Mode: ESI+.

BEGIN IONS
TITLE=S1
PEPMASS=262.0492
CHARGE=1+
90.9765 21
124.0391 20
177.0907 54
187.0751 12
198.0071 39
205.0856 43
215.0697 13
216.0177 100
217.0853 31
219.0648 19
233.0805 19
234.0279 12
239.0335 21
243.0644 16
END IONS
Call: Reads as calcium adduct ion (CaC7H15N4O2Cl+). Retention 4.7 min.

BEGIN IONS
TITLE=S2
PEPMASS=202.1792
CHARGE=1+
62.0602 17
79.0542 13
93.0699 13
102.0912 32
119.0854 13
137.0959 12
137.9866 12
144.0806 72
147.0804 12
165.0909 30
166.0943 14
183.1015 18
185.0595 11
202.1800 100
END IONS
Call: Ion formula probably C11H24NO2+. A better scan would help confirm this. Retention 4.8 min.

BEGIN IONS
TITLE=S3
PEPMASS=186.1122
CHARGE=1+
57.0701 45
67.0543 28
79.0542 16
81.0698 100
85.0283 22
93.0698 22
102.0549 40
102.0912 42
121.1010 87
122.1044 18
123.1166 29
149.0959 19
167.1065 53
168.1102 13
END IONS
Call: Ion C9H16NO3+, likely [M+H]+ of C9H15NO3; structure open. A better scan would help confirm this. Retention 4.8 min.
Annotated peaks: 102.0912: C5H12NO+ (C4H4O2 lost); 102.0549: C4H8NO2+ (C5H8O lost); 93.0698: C7H9+ (C2H7NO3 lost); 85.0283: C4H5O2+; 81.0698: C6H9+; 79.0542: C6H7+; 67.0543: C5H7+; 57.0701: C4H9+
Possible structures for C9H15NO3 [M+H]+ (probability): CC(=O)CC(=O)NC(=O)CC(C)C (in silico) 6%; 2-methyl-N-(3-oxobutanoyl)butanamide, CCC(C)C(=O)NC(=O)CC(C)=O 5%; N-(3-oxobutanoyl)pentanamide, CCCCC(=O)NC(=O)CC(C)=O 4%; none of these 85%

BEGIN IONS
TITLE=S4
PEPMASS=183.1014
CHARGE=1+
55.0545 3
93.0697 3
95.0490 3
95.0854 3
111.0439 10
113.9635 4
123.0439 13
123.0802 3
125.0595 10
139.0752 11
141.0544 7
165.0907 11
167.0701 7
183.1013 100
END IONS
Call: Ion C10H15O3+, likely [M+H]+ of C10H14O3; structure open. Retention 4.8 min.
Annotated peaks: 183.1013: C10H15O3+ precursor; 167.0701: C9H11O3+ (CH4 lost); 165.0907: C10H13O2+ (H2O lost); 141.0544: C7H9O3+ (C3H6 lost); 139.0752: C8H11O2+ (C2H4O lost); 125.0595: C7H9O2+ (C3H6O lost); 123.0802: C8H11O+ (C2H4O2 lost); 123.0439: C7H7O2+ (C3H8O lost); 111.0439: C6H7O2+ (C4H8O lost); 95.0854: C7H11+ (C3H4O3 lost); 95.0490: C6H7O+ (C4H8O2 lost); 93.0697: C7H9+ (C3H6O3 lost); 55.0545: C4H7+

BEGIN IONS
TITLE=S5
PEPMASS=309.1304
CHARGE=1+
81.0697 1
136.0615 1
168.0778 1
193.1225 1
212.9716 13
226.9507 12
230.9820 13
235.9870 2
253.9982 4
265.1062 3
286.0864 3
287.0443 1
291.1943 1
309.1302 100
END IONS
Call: Ion formula probably C14H22NaO6+. A better scan would help confirm this. Retention 4.8 min.

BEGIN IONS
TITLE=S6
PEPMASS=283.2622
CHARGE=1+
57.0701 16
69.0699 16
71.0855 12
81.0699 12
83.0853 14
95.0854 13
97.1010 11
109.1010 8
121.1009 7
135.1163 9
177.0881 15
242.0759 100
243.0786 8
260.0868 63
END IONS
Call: The ion is C18H35O2+. Some main peaks are unassigned, so the spectrum may be mixed. Retention 4.8 min.

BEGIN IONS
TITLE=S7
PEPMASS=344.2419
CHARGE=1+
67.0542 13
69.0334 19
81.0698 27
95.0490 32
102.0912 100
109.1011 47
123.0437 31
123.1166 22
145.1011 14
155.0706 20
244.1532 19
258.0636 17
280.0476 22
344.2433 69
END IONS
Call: Ion formula probably C18H34NO5+. Retention 4.8 min.
Annotated peaks: 344.2433: C18H34NO5+ precursor; 244.1532: C12H22NO4+; 155.0706: C8H11O3+; 145.1011: C11H13+; 123.1166: C9H15+; 123.0437: C7H7O2+; 109.1011: C8H13+; 102.0912: C5H12NO+; 95.0490: C6H7O+; 81.0698: C6H9+; 69.0334: C4H5O+; 67.0542: C5H7+

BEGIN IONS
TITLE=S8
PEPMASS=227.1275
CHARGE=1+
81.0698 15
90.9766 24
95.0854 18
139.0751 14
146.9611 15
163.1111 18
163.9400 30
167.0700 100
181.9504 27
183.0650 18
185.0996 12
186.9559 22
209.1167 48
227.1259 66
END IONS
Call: Neutral losses: H2O to 209.1167, CH2O2 + H2O to 163.1111, C5H8O4 to 95.0854, C6H10O4 to 81.0698. Fragments with one fitting formula: 163.1111 C11H15O+, 95.0854 C7H11+, 81.0698 C6H9+. Retention 4.9 min.

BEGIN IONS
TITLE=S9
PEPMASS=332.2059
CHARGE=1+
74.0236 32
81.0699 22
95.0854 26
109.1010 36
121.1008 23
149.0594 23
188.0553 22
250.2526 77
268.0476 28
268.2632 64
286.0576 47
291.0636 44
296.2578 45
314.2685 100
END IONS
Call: Ion formula probably C16H30NO6+. A better scan would help confirm this. Retention 4.9 min.

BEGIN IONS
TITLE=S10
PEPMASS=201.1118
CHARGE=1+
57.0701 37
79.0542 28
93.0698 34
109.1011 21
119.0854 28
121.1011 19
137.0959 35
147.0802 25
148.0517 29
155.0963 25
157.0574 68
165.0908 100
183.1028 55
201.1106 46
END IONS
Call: Ion C10H17O4+, likely [M+H]+ of C10H16O4; structure open. Retention 4.9 min.
Annotated peaks: 201.1106: C10H17O4+ precursor; 165.0908: C10H13O2+ (2 H2O lost); 147.0802: C10H11O+ (3 H2O lost); 137.0959: C9H13O+ (CH2O2 + H2O lost); 121.1011: C9H13+ (CH4O4 lost); 119.0854: C9H11+ (CH6O4 lost); 109.1011: C8H13+ (C2H4O4 lost); 93.0698: C7H9+; 79.0542: C6H7+; 57.0701: C4H9+

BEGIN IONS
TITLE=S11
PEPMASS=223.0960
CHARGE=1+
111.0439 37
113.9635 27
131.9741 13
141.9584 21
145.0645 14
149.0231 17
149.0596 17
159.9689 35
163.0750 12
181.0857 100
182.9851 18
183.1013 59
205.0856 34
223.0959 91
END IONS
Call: Ion C12H15O4+, likely [M+H]+ of C12H14O4; structure open. Retention 4.9 min.
Annotated peaks: 223.0959: C12H15O4+ precursor; 205.0856: C12H13O3+ (H2O lost); 181.0857: C10H13O3+ (C2H2O lost); 163.0750: C10H11O2+ (C2H4O2 lost); 149.0596: C9H9O2+ (C3H6O2 lost); 149.0231: C8H5O3+ (C4H10O lost); 145.0645: C10H9O+ (C2H6O3 lost); 111.0439: C6H7O2+

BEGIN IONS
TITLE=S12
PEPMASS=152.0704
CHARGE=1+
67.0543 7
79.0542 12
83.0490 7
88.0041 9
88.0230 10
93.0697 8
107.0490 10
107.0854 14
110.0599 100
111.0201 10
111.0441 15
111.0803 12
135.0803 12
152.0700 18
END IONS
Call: Ion C8H10NO2+, likely [M+H]+ of C8H9NO2; structure open. Retention 4.9 min.
Annotated peaks: 152.0700: C8H10NO2+ precursor; 111.0441: C6H7O2+ (C2H3N lost); 110.0599: C6H8NO+ (C2H2O lost); 107.0490: C7H7O+ (CH3NO lost); 93.0697: C7H9+ (CHNO2 lost); 83.0490: C5H7O+ (C3H3NO lost); 79.0542: C6H7+ (C2H3NO2 lost); 67.0543: C5H7+ (C3H3NO2 lost)
Possible structures for C8H9NO2 [M+H]+ (probability): Acetaminophen, CC(=O)Nc1ccc(O)cc1 49%; 3-Acetamidophenol, CC(=O)Nc1cccc(O)c1 13%; N-(6-oxocyclohexa-1,4-dien-1-yl)acetamide, CC(=O)NC1=CCC=CC1=O 3%; none of these 35%

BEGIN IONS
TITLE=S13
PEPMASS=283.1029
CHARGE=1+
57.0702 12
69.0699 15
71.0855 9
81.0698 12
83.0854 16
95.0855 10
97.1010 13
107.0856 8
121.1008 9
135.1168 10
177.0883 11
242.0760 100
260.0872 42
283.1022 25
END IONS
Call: Fragments with one fitting formula: 83.0854 C6H11+, 81.0698 C6H9+, 71.0855 C5H11+, 69.0699 C5H9+, 57.0702 C4H9+. Retention 4.9 min.

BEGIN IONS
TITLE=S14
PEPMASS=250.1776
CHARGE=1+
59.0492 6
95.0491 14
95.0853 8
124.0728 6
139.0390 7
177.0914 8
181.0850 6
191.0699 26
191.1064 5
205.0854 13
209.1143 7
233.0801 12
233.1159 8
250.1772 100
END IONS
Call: The ion is C13H25NNaO2+. This ion alone may not settle the call. Retention 4.9 min.

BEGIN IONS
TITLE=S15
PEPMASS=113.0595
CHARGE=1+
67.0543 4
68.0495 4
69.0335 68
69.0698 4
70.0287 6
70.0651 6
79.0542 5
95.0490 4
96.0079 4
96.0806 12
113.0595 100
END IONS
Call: [M+H-H2O]+ of C6H10O3; best candidate, uncertain: (Hydroxyethyl)methacrylate, C=C(C)C(=O)OCCO. Retention 5.0 min.
Annotated peaks: 113.0595: C6H9O2+ precursor; 95.0490: C6H7O+ (H2O lost); 69.0698: C5H9+ (CO2 lost); 69.0335: C4H5O+ (C2H4O lost); 67.0543: C5H7+ (CH2O2 lost)
Possible structures for C6H10O3 [M+H-H2O]+ (probability): (Hydroxyethyl)methacrylate, C=C(C)C(=O)OCCO 67%; none of these 33%

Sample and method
Acquired on: Q Exactive
Method: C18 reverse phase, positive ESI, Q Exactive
Run type: blank
Title: Chemical and Genetic Fungal Diversity
Repository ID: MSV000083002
